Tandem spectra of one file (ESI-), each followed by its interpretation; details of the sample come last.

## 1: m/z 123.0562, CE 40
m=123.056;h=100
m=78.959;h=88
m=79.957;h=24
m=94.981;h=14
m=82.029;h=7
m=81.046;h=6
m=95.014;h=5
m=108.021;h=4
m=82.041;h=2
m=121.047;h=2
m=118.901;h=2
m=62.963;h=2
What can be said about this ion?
Ion C6H7N2O-, likely [M-H]- of C6H8N2O; structure open. The spectrum may be mixed. tR 4.8 min.

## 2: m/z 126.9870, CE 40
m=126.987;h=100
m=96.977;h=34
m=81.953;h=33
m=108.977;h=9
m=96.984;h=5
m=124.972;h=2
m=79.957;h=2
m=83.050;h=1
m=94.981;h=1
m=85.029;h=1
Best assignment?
Likely inorganic or metal-containing ion. tR 4.8 min.

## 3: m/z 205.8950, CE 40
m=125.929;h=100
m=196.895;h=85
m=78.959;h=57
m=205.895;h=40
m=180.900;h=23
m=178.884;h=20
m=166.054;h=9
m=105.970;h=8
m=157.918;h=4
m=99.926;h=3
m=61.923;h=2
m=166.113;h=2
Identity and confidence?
Likely inorganic or metal-containing ion. tR 4.8 min.

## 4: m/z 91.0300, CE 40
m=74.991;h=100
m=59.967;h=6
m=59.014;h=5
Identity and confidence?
Ion formula probably C5H3N2-. This ion alone may not settle the call. Some main peaks are unassigned, so the spectrum may be mixed. The spectrum may be mixed. tR 4.8 min.

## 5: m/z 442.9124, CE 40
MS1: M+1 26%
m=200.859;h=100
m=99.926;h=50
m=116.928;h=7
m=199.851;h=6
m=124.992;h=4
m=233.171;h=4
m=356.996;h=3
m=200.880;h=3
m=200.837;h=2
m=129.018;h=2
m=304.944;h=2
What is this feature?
Likely inorganic or metal-containing ion. tR 4.8 min.

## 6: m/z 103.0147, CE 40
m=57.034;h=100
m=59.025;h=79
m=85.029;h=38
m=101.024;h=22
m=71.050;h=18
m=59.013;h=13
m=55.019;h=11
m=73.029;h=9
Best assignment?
Ion C2H3N2O3-, likely [M-H]- of C2H4N2O3; structure open. Some main peaks are unassigned, so the spectrum may be mixed. The spectrum may be mixed. tR 4.8 min.

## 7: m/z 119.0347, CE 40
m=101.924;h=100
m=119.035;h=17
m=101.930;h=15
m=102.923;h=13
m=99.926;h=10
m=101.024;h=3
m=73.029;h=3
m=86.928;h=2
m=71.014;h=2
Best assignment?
Likely inorganic or metal-containing ion. The spectrum may be mixed. tR 4.8 min.

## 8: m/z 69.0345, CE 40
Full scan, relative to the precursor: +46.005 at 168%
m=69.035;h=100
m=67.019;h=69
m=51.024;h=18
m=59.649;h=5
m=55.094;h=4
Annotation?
Ion C4H5O-, likely [M-H]- of C4H6O; structure open. tR 4.8 min.

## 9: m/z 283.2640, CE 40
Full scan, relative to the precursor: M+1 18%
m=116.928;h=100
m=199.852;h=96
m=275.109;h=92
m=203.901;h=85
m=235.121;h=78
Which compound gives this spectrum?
Composition C18H35O2-; not identified further. Some main peaks are unassigned, so the spectrum may be mixed. tR 4.8 min.

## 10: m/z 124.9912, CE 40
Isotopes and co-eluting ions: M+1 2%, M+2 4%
m=124.991;h=100 C2H5O4S- (precursor)
m=79.957;h=32
m=94.981;h=32 CH3O3S- (loss of CH2O)
m=106.981;h=8 C2H3O3S- (loss of H2O)
m=122.976;h=1
m=119.024;h=1
m=121.125;h=1
m=64.970;h=1
m=98.040;h=1
m=94.892;h=1
Best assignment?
Likely Isethionic acid, O=S(=O)(O)CCO (C2H6O4S, [M-H]-). tR 4.8 min.
Structure candidates for C2H6O4S [M-H]-, most likely first: Isethionic acid, O=S(=O)(O)CCO 0.87; none of these 0.13

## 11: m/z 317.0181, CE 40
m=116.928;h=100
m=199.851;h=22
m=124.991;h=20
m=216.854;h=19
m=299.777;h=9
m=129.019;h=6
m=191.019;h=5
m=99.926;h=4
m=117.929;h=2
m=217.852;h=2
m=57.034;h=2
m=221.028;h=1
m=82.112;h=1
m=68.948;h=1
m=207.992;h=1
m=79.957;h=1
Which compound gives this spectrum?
Likely inorganic or metal-containing ion. The spectrum may be mixed. tR 4.8 min.

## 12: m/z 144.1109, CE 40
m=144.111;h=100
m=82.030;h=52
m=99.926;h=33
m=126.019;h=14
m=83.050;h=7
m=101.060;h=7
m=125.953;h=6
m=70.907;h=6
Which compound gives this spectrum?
Ion formula probably C8H15O2-. The selected precursor is its M+1 isotope peak. The spectrum may be mixed. tR 4.8 min.

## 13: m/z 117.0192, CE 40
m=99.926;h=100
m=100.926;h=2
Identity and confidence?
Composition C4H5O4-; not identified further. The spectrum may be mixed. tR 4.8 min.

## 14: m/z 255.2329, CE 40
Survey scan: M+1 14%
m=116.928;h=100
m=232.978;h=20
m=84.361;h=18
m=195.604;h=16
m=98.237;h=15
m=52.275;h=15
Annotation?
Composition C16H31O2-; not identified further. A better scan would help confirm this. Some main peaks are unassigned, so the spectrum may be mixed. tR 4.9 min.

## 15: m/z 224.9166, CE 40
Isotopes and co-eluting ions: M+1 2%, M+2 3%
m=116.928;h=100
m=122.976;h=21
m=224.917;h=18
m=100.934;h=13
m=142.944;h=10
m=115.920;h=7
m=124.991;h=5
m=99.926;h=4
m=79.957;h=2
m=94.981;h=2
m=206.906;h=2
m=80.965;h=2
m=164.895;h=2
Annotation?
Likely inorganic or metal-containing ion. tR 4.9 min.

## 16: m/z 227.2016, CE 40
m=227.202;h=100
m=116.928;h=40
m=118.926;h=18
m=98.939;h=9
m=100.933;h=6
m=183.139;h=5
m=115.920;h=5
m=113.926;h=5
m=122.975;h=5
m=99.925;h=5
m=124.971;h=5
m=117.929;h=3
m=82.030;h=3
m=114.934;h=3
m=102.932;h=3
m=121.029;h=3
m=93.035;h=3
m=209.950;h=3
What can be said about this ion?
Ion C14H27O2-, likely [M-H]- of C14H28O2; structure open. The spectrum may be mixed. tR 4.9 min.

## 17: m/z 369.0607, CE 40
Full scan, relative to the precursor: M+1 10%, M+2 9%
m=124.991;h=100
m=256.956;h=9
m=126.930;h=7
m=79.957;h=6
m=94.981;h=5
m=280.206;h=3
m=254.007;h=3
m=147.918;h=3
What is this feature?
Formula candidates: C11H17N2O10S- 0.25. tR 4.9 min.

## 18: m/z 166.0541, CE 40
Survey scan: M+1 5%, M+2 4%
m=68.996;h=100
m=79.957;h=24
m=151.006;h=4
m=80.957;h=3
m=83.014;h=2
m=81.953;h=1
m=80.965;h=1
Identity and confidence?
Ion formula probably C5H12NO3S-. A better scan would help confirm this. Some main peaks are unassigned, so the spectrum may be mixed. tR 4.9 min.

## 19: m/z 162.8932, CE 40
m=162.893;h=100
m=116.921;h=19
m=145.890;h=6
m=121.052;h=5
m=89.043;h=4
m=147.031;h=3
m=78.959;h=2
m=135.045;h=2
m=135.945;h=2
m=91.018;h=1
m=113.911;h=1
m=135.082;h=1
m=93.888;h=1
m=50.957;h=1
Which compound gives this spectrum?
No confident match or formula. tR 4.9 min.

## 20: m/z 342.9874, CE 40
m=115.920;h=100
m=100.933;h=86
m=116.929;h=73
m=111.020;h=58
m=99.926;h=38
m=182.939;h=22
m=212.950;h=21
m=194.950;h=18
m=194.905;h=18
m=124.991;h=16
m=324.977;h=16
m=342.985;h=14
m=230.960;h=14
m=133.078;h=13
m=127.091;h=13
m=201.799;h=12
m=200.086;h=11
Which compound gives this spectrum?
Likely inorganic or metal-containing ion. tR 4.9 min.

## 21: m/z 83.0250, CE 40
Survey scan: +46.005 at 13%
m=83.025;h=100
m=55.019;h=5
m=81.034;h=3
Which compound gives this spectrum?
Ion C3H3N2O-, likely [M-H]- of C3H4N2O; structure open. tR 4.9 min.

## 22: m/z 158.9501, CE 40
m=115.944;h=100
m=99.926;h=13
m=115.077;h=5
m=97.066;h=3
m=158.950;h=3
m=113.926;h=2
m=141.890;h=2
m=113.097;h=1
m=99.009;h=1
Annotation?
Likely inorganic or metal-containing ion. tR 4.9 min.

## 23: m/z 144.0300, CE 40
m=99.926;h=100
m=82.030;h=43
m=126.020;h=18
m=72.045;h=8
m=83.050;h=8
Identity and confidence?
Composition C5H6NO4-; not identified further. The spectrum may be mixed. tR 4.9 min.

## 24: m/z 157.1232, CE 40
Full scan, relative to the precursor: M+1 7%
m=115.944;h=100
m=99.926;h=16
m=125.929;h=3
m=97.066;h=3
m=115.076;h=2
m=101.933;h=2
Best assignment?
Ion formula probably C9H17O2-. A better scan would help confirm this. Some main peaks are unassigned, so the spectrum may be mixed. tR 5.0 min.

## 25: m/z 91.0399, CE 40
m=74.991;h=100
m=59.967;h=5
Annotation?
Ion formula probably C3H7O3-. A better scan would help confirm this. Some main peaks are unassigned, so the spectrum may be mixed. The spectrum may be mixed. tR 5.0 min.

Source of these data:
Mass spectrometer: Thermo Q Exactive HF-X Orbitrap
Preparation in this study: Tissue (10 mg) extracted in 80% methanol with heavy-labelled internal standards; HILIC ZIC-pHILIC pH 9; Q Exactive HF-X, positive/negative polarity switching, full MS; pooled QC injected regularly.
Run type: pooled QC
Method: data-dependent MS/MS, negative mode
Run details: chromatography: HILIC; SeQuant ZIC- pHILIC (150 x 2.1mm,5um); material: Brain
Data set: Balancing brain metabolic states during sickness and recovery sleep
